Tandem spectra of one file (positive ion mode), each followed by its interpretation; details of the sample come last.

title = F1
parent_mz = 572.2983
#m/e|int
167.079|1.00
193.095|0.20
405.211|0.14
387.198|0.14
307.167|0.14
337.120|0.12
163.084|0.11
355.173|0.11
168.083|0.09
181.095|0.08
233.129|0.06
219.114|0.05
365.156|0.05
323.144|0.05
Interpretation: Candidate ion formulas, none certain: C28H47NO9P+ (97% of fragment height). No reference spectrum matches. Observed at 208 s.

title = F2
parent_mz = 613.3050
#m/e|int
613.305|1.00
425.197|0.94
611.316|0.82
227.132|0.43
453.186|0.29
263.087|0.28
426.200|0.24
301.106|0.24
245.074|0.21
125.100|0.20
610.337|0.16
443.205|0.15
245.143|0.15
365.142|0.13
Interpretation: No formula scored well. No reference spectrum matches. Observed at 345 s.

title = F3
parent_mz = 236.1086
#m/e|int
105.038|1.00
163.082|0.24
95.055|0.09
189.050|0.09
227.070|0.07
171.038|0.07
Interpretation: Candidate ion formulas, none certain: C13H18NOS+ (34% of fragment height). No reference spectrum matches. Observed at 295 s.

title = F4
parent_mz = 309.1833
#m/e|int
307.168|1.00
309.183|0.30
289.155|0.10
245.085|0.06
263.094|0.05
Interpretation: Candidate ion formulas, none certain: C16H25N2O4+ (60% of fragment height). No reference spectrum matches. Observed at 215 s.

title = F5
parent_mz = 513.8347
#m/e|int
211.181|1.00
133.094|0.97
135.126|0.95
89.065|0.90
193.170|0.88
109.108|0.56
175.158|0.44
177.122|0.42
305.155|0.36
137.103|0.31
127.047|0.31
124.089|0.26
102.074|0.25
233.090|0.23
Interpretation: No formula scored well. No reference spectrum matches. Observed at 236 s.

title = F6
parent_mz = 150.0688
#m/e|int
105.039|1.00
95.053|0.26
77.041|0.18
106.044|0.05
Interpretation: Candidate ion formulas, none certain: C4H12N3OS+ (69% of fragment height). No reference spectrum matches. Observed at 164 s.

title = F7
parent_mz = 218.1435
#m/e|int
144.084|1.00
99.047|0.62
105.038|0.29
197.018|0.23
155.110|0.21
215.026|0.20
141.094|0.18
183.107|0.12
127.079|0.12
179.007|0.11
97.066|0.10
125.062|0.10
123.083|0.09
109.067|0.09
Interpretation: Precursor loses H2O + NH3 to 183.107. No formula scored well. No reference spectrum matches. Observed at 97 s.

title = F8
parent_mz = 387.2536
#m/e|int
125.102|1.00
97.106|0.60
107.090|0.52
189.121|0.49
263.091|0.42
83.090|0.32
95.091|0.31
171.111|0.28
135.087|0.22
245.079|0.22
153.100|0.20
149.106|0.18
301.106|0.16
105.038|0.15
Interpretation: Best ion formula, uncertain: C24H35O4+. A better scan would help confirm this. Some main peaks are unassigned, so the spectrum may be mixed. Observed at 282 s.

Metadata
Organism: Homo sapiens
Mass spectrometer: maXis
Preparation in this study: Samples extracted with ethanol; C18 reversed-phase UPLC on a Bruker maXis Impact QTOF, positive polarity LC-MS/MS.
Method: C18 RP-UPLC maXis Impact positive mode
Material: oral cavity swab
Clinical group: healthy late preterm infant
